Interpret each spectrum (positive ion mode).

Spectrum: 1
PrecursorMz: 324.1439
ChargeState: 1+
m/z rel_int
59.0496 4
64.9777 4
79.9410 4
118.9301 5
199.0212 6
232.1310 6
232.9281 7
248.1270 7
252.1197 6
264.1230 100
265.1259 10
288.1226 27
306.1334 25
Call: C16H22NO6+; most likely C16H21NO6 as [M+H]+. No structure assigned. tR 178 s.
Possible structures for C16H21NO6 [M+H]+ (probability): 3-morpholin-4-yl-4-oxo-4-(2-phenoxyethoxy)butanoic acid, O=C(O)CC(C(=O)OCCOc1ccccc1)N1CCOCC1 (0.13); something else (0.87)
Peaks: 59.0496: C3H7O+; 264.1230: C14H18NO4+ (C2H4O2 lost); 288.1226: C16H18NO4+ (2 H2O lost); 306.1334: C16H20NO5+ (H2O lost)

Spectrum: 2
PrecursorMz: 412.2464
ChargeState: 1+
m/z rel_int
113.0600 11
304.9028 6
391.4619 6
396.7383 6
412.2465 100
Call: Ion formula C23H35NNaO4+; adduct and structure open. Another ion of the same compound would help confirm this. tR 207 s.

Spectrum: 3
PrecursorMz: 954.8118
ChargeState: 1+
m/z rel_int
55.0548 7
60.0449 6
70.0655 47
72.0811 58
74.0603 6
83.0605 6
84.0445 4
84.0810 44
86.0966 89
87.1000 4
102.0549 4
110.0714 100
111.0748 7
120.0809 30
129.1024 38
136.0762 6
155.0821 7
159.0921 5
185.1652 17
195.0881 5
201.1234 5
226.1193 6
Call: Low-mass fragments fit 155.0821 C7H11N2O2+, 136.0762 C8H10NO+, 129.1024 C6H13N2O+, 120.0809 C8H10N+, 110.0714 C5H8N3+, 86.0966 C5H12N+, 84.0810 C5H10N+, 83.0605 C4H7N2+, 74.0603 C3H8NO+, 72.0811 C4H10N+, 70.0655 C4H8N+, 60.0449 C2H6NO+, 55.0548 C4H7+. Commonly read as 120.0809 (phenylalanine immonium), 110.0714 (histidine immonium), 86.0966 (leucine or isoleucine immonium), though other structures fit. Formula: undetermined. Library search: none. tR 260 s.

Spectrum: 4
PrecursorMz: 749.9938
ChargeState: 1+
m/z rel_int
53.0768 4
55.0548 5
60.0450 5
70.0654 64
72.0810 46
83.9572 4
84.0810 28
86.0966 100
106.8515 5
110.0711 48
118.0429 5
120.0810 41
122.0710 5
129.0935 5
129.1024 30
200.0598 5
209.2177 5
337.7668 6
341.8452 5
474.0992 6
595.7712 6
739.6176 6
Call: Low-mass fragments fit 129.1024 C6H13N2O+, 122.0710 C6H8N3+, 120.0810 C8H10N+, 110.0711 C5H8N3+, 86.0966 C5H12N+, 84.0810 C5H10N+, 72.0810 C4H10N+, 70.0654 C4H8N+, 60.0450 C2H6NO+. Commonly read as 120.0810 (phenylalanine immonium), 110.0711 (histidine immonium), 86.0966 (leucine or isoleucine immonium), though other structures fit. Formula: undetermined. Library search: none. tR 271 s.

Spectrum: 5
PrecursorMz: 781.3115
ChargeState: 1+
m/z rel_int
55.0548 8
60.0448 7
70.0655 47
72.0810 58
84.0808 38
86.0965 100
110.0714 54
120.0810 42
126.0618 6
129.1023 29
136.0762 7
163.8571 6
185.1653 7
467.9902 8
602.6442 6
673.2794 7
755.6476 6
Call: Low-mass fragments fit 136.0762 C8H10NO+, 129.1023 C6H13N2O+, 120.0810 C8H10N+, 110.0714 C5H8N3+, 86.0965 C5H12N+, 84.0808 C5H10N+, 72.0810 C4H10N+, 70.0655 C4H8N+, 60.0448 C2H6NO+, 55.0548 C4H7+. Commonly read as 120.0810 (phenylalanine immonium), 110.0714 (histidine immonium), 86.0965 (leucine or isoleucine immonium), though other structures fit. Formula: undetermined. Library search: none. tR 275 s.

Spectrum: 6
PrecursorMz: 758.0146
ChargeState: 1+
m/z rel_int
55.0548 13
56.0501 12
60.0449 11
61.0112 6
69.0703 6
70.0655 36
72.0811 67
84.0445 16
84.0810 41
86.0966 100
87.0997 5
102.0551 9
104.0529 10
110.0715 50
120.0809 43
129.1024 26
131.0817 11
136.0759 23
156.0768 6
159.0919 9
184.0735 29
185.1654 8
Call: Low-mass fragments fit 159.0919 C10H11N2+, 156.0768 C6H10N3O2+, 136.0759 C8H10NO+, 131.0817 C5H11N2O2+, 129.1024 C6H13N2O+, 120.0809 C8H10N+, 110.0715 C5H8N3+, 102.0551 C4H8NO2+, 86.0966 C5H12N+, 84.0810 C5H10N+, 84.0445 C4H6NO+, 72.0811 C4H10N+, 70.0655 C4H8N+, 69.0703 C5H9+, 60.0449 C2H6NO+, 56.0501 C3H6N+, 55.0548 C4H7+. Commonly read as 136.0759 (tyrosine immonium), 120.0809 (phenylalanine immonium), 110.0715 (histidine immonium), though other structures fit. Formula: undetermined. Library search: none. tR 276 s.

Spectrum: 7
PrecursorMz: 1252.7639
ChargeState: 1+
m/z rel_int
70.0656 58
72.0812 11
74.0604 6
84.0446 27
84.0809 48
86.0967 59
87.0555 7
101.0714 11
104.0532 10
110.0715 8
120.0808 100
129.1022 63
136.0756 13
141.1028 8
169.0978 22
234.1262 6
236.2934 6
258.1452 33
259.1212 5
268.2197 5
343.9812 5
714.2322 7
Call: Low-mass fragments fit 169.0978 C8H13N2O2+, 141.1028 C7H13N2O+, 136.0756 C8H10NO+, 129.1022 C6H13N2O+, 120.0808 C8H10N+, 110.0715 C5H8N3+, 101.0714 C4H9N2O+, 87.0555 C3H7N2O+, 86.0967 C5H12N+, 84.0809 C5H10N+, 84.0446 C4H6NO+, 74.0604 C3H8NO+, 72.0812 C4H10N+, 70.0656 C4H8N+. Commonly read as 120.0808 (phenylalanine immonium), 86.0967 (leucine or isoleucine immonium), 84.0809 (lysine or pipecolate immonium), though other structures fit. Formula: undetermined. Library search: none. tR 291 s.

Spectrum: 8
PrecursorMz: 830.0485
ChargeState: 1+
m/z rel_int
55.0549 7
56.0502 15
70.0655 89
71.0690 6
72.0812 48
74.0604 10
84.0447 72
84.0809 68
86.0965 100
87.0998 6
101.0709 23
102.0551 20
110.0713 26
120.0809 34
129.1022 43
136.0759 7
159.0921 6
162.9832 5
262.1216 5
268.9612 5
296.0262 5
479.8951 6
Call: Low-mass fragments fit 159.0921 C10H11N2+, 136.0759 C8H10NO+, 129.1022 C6H13N2O+, 120.0809 C8H10N+, 110.0713 C5H8N3+, 102.0551 C4H8NO2+, 101.0709 C4H9N2O+, 86.0965 C5H12N+, 84.0809 C5H10N+, 84.0447 C4H6NO+, 74.0604 C3H8NO+, 72.0812 C4H10N+, 70.0655 C4H8N+, 56.0502 C3H6N+, 55.0549 C4H7+. Commonly read as 120.0809 (phenylalanine immonium), 110.0713 (histidine immonium), 86.0965 (leucine or isoleucine immonium), though other structures fit. Formula: undetermined. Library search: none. tR 315 s.

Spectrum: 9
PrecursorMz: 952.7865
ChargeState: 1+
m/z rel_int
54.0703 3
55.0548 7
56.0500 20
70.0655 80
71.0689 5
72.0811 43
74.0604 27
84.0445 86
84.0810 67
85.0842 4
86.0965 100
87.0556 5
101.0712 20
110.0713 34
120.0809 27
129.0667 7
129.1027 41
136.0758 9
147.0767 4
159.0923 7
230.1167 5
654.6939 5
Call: Low-mass fragments fit 159.0923 C10H11N2+, 136.0758 C8H10NO+, 129.1027 C6H13N2O+, 120.0809 C8H10N+, 110.0713 C5H8N3+, 101.0712 C4H9N2O+, 87.0556 C3H7N2O+, 86.0965 C5H12N+, 84.0810 C5H10N+, 84.0445 C4H6NO+, 74.0604 C3H8NO+, 72.0811 C4H10N+, 70.0655 C4H8N+, 56.0500 C3H6N+, 55.0548 C4H7+. Commonly read as 120.0809 (phenylalanine immonium), 110.0713 (histidine immonium), 86.0965 (leucine or isoleucine immonium), though other structures fit. Formula: undetermined. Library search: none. tR 316 s.

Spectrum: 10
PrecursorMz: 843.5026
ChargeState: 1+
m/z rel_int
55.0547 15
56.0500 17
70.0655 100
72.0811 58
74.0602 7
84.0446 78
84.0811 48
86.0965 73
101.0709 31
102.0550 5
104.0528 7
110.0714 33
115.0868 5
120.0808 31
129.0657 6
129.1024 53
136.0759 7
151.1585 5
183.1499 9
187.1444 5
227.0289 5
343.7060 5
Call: Low-mass fragments fit 136.0759 C8H10NO+, 129.1024 C6H13N2O+, 129.0657 C5H9N2O2+, 120.0808 C8H10N+, 110.0714 C5H8N3+, 102.0550 C4H8NO2+, 101.0709 C4H9N2O+, 86.0965 C5H12N+, 84.0811 C5H10N+, 84.0446 C4H6NO+, 74.0602 C3H8NO+, 72.0811 C4H10N+, 70.0655 C4H8N+, 56.0500 C3H6N+, 55.0547 C4H7+. Commonly read as 120.0808 (phenylalanine immonium), 110.0714 (histidine immonium), 86.0965 (leucine or isoleucine immonium), though other structures fit. Formula: undetermined. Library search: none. tR 332 s.

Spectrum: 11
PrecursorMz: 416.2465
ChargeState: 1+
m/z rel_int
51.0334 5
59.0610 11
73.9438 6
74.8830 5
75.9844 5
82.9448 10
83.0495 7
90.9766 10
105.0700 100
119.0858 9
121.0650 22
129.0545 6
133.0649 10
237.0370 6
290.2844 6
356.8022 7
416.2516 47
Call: Low-mass fragments fit 129.0545 C6H9O3+, 121.0650 C8H9O+, 119.0858 C9H11+, 105.0700 C8H9+, 83.0495 C5H7O+, 59.0610 C2H7N2+. Formula candidates: C21H38NO5S+, score 0.33; C24H35ClN3O+, score 0.11. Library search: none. tR 349 s.

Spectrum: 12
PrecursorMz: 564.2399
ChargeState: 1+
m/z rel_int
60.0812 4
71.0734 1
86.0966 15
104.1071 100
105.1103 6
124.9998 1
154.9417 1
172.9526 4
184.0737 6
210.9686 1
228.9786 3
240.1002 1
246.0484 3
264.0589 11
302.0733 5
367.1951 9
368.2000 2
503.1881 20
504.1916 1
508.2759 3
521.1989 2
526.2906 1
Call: Low-mass fragments fit 104.1071 C5H14NO+, 86.0966 C5H12N+. Commonly read as 104.1071 (choline), though other structures fit. Formula: undetermined. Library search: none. tR 362 s.

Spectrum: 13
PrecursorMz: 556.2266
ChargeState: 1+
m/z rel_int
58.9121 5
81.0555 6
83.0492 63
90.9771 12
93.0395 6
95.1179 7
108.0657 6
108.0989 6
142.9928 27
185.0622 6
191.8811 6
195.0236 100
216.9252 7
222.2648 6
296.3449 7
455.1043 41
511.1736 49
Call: Low-mass fragments fit 108.0657 C3H10NO3+, 83.0492 C5H7O+. Formula: undetermined. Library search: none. tR 396 s.

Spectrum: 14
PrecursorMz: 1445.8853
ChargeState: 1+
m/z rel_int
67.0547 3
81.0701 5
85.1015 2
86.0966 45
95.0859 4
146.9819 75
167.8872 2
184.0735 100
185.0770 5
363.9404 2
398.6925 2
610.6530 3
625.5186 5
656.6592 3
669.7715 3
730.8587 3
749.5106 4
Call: Low-mass fragments fit 86.0966 C5H12N+, 81.0701 C6H9+. Formula: undetermined. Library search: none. tR 486 s.

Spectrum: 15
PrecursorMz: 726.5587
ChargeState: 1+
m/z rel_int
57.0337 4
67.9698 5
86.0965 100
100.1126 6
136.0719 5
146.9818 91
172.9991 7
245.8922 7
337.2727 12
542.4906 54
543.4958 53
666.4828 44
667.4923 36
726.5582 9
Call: Low-mass fragments fit 100.1126 C6H14N+, 86.0965 C5H12N+. Commonly read as 86.0965 (leucine or isoleucine immonium), though other structures fit. Formula: undetermined. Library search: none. tR 510 s.
